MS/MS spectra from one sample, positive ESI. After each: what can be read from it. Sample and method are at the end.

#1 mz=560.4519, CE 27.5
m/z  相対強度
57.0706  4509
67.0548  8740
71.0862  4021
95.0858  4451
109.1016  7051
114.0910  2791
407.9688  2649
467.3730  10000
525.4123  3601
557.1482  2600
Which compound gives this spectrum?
Ion formula probably C31H62NO7+. Estimated probability 0.79.
Peak assignments: 57.0706 C4H9+; 67.0548 C5H7+; 71.0862 C5H11+; 95.0858 C7H11+; 109.1016 C8H13+; 467.3730 C28H51O5+ loss of C3H11NO2

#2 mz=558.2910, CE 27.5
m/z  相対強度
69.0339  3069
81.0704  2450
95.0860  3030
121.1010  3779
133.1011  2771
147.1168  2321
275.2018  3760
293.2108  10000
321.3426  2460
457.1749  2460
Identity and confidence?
Fragments with one fitting formula: 147.1168 C11H15+, 133.1011 C10H13+, 121.1010 C9H13+, 95.0860 C7H11+, 81.0704 C6H9+, 69.0339 C4H5O+.

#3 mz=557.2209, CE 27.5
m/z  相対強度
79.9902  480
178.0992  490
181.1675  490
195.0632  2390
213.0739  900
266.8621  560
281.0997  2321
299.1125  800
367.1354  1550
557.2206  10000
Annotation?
[M+Na]+ of C24H38O13, probably CC(O)CC(=O)OC(C)CC(=O)OC(C)CC(=O)OC(C)CC(=O)OC(C)CC(=O)OC(C)CC(=O)O. Class: Carboxylic acids and derivatives. Estimated probability 0.74.
Peak assignments: 79.9902 C4O2+•; 178.0992 C11H14O2+•; 195.0632 C8H12NaO4+; 213.0739 C8H14NaO5+; 281.0997 C12H18NaO6+; 299.1125 C14H19O7+; 557.2206 C24H38NaO13+ (precursor)
Structure candidates for C24H38O13 [M+Na]+, most likely first: 0.74 CC(O)CC(=O)OC(C)CC(=O)OC(C)CC(=O)OC(C)CC(=O)OC(C)CC(=O)OC(C)CC(=O)O; 0.26 none of these

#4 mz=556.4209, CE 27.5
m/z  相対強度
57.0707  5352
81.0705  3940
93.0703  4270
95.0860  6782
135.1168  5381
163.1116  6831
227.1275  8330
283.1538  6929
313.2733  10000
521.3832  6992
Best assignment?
Likely formula C31H54O7 ([M+NH4]+, ion C31H58NO7+). Class: Glycerolipids. Estimated probability 0.97.
Peak assignments: 57.0707 C4H9+; 81.0705 C6H9+; 93.0703 C7H9+; 95.0860 C7H11+; 135.1168 C10H15+; 163.1116 C11H15O+; 227.1275 C12H19O4+; 283.1538 C15H23O5+; 521.3832 C31H53O6+ loss of H2O + NH3

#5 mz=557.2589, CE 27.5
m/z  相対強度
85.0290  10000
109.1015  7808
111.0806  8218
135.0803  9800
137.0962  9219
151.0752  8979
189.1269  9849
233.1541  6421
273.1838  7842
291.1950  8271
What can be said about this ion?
Ion formula probably C27H41O12+. Estimated probability 0.87.
Peak assignments: 85.0290 C4H5O2+; 109.1015 C8H13+; 111.0806 C7H11O+; 135.0803 C9H11O+; 137.0962 C9H13O+; 151.0752 C9H11O2+; 189.1269 C13H17O+; 233.1541 C15H21O2+

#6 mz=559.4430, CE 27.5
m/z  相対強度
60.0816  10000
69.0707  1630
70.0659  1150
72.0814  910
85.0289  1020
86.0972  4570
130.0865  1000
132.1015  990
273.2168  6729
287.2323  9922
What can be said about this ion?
Fragments with one fitting formula: 130.0865 C6H12NO2+, 85.0289 C4H5O2+, 72.0814 C4H10N+.

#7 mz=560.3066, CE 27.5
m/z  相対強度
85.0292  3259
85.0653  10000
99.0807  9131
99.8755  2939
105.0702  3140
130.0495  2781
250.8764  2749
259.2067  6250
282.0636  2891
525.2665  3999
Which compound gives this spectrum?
Ion formula probably C27H46NO11+. Estimated probability 0.51.
Peak assignments: 85.0292 C4H5O2+; 85.0653 C5H9O+; 99.0807 C6H11O+; 105.0702 C8H9+; 259.2067 C18H27O+

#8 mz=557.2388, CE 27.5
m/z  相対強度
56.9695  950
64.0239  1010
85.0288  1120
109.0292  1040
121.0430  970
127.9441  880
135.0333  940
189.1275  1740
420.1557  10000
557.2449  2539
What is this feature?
Ion formula probably C31H33N4O6+. Estimated probability 0.63.
Peak assignments: 85.0288 C4H5O2+; 109.0292 C6H5O2+; 189.1275 C13H17O+; 420.1557 C23H22N3O5+; 557.2449 C31H33N4O6+ (precursor)
Structure candidates for C31H32N4O6 [M+H]+, most likely first: 0.19 CCOc1ccccc1NC(=O)C1=C(C)NC(C)=C(C(=O)Nc2ccccc2OCC)C1c1cccc([N+](=O)[O-])c1; 0.05 CC1=C(C(=O)OCCCc2ccncc2)C(c2ccccc2[N+](=O)[O-])C(C(=O)OCCCc2ccncc2)=C(C)N1; 0.05 CC1=C(C(=O)OCCCc2cccnc2)C(c2cccc([N+](=O)[O-])c2)C(C(=O)OCCCc2cccnc2)=C(C)N1; 0.03 CC1=C(C(=O)OCCCc2ccncc2)C(c2cccc([N+](=O)[O-])c2)C(C(=O)OCCCc2ccncc2)=C(C)N1; 0.68 none of these

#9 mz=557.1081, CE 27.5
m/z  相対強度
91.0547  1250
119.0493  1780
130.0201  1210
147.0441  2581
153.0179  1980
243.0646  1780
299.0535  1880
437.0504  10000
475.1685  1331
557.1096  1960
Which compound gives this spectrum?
Likely formula C30H20O11 ([M+H]+, ion C30H21O11+). Estimated probability 0.71.
Peak assignments: 91.0547 C7H7+; 119.0493 C8H7O+; 147.0441 C9H7O2+; 153.0179 C7H5O4+; 437.0504 C22H13O10+; 557.1096 C30H21O11+ (precursor)
Structure candidates for C30H20O11 [M+H]+, most likely first: 0.20 O=C1CC(c2ccc(O)cc2)Oc2cc(O)c(-c3cc(O)c(O)cc3-c3cc(=O)c4c(O)cc(O)cc4o3)c(O)c21; 0.08 O=C1CC(c2ccc(O)cc2)Oc2c1c(O)cc(O)c2-c1c(-c2cc(=O)c3c(O)cc(O)cc3o2)ccc(O)c1O; 0.04 O=C1CC(c2ccccc2O)Oc2cc(O)c(-c3c(O)ccc(O)c3-c3cc(=O)c4c(O)cc(O)cc4o3)c(O)c21; 0.68 none of these

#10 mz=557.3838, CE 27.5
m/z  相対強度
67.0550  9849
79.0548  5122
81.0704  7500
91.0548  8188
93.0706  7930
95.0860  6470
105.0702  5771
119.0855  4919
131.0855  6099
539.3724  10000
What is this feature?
The ion is C34H53O6+. Estimated probability 1.00.
Peak assignments: 67.0550 C5H7+; 79.0548 C6H7+; 81.0704 C6H9+; 91.0548 C7H7+; 93.0706 C7H9+; 95.0860 C7H11+; 105.0702 C8H9+; 119.0855 C9H11+; 131.0855 C10H11+

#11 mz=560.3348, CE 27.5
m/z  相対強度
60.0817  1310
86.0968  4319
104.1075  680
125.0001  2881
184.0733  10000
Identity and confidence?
Likely formula C28H50NO8P ([M+H]+, ion C28H51NO8P+). Class: Glycerophospholipids. Estimated probability 0.96.
Peak assignments: 60.0817 C3H10N+; 86.0968 C5H12N+; 104.1075 C5H14NO+; 125.0001 C2H6O4P+; 184.0733 C5H15NO4P+

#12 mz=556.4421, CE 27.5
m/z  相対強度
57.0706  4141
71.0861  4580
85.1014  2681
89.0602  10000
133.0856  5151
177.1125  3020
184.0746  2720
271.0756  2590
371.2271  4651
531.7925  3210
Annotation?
Tentatively Octaethylene glycol monododecyl ether, CCCCCCCCCCCCOCCOCCOCCOCCOCCOCCOCCOCCO or a related isomer (C28H58O9, [M+NH4]+). Class: Organooxygen compounds. Estimated probability 0.59.
Peak assignments: 57.0706 C4H9+; 71.0861 C5H11+; 85.1014 C6H13+; 89.0602 C4H9O2+; 133.0856 C6H13O3+; 177.1125 C8H17O4+; 371.2271 C16H35O9+
Structure candidates for C28H58O9 [M+NH4]+, most likely first: 0.59 Octaethylene glycol monododecyl ether, CCCCCCCCCCCCOCCOCCOCCOCCOCCOCCOCCOCCO; 0.03 CCCCCCCCCCCCC(O)COCCOCCOCCOCCOCCOCCOCCO; 0.03 CCCCCCOCCOCCOCCOCCOCCOCCOCCOCCOCCCCCC; 0.35 none of these

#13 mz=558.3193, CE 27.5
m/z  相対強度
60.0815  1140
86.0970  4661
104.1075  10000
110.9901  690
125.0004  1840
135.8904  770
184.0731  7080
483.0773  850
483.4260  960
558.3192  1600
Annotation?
A weak lead: LPC 20:5;O, C28H48NO8P, [M+H]+. Estimated probability 0.66.
Peak assignments: 60.0815 C3H10N+; 86.0970 C5H12N+; 104.1075 C5H14NO+; 125.0004 C2H6O4P+; 184.0731 C5H15NO4P+; 558.3192 C28H49NO8P+ (precursor)

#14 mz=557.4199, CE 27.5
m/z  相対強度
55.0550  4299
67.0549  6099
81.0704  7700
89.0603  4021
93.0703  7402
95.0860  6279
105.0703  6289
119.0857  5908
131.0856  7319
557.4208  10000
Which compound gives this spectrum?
Ion formula probably C35H57O5+.
Peak assignments: 55.0550 C4H7+; 67.0549 C5H7+; 81.0704 C6H9+; 93.0703 C7H9+; 95.0860 C7H11+; 105.0703 C8H9+; 119.0857 C9H11+; 131.0856 C10H11+; 557.4208 C35H57O5+ (precursor)

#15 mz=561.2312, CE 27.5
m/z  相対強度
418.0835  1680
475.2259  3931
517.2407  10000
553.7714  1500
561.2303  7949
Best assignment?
Ion formula probably C27H38NaO11+. Estimated probability 0.52.
Peak assignments: 517.2407 C26H38NaO9+ loss of CO2; 561.2303 C27H38NaO11+ (precursor)

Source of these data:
Species named by the depositors: Physcomitrium patens
Instrument: Q Exactive
Title: Reference metabolome of Physcomitrium patens, several tissues, redundant spectra removed
